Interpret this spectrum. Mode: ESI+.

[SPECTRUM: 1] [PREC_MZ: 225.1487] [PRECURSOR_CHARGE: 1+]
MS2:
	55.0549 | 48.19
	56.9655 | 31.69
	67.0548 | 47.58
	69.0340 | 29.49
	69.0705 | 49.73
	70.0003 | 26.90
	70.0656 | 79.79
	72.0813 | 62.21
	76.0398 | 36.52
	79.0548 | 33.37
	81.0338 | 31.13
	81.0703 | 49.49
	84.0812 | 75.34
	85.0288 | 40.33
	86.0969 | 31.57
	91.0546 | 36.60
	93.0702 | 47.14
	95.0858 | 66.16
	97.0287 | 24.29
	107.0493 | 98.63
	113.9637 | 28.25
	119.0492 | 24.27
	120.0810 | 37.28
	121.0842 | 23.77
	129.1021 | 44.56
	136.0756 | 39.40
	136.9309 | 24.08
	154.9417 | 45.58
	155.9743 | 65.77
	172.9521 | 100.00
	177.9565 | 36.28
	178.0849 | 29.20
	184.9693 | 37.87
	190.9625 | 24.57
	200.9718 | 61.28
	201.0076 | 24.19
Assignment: Low-mass fragments fit 107.0493 C7H7O+, 97.0287 C5H5O2+, 95.0858 C7H11+, 93.0702 C7H9+, 91.0546 C7H7+, 86.0969 C5H12N+, 85.0288 C4H5O2+, 81.0703 C6H9+, 81.0338 C5H5O+, 79.0548 C6H7+, 72.0813 C4H10N+, 69.0705 C5H9+, 69.0340 C4H5O+, 67.0548 C5H7+, 55.0549 C4H7+. Often a marker: 91.0546 (benzyl or tropylium), 86.0969 (leucine or isoleucine immonium); isomers are possible. Eluted at 114 s.

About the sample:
Organism or sample type: Mus musculus
Instrument: Q Exactive Plus
Study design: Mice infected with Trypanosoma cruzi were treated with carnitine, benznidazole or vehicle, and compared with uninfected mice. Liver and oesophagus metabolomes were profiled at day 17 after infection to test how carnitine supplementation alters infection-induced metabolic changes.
Health: acute Chagas disease
Time: 17 days after infection
Material: liver
Strain: C3H/HeJ
Method: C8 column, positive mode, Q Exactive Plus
Treatment: infected, benznidazole
Dataset: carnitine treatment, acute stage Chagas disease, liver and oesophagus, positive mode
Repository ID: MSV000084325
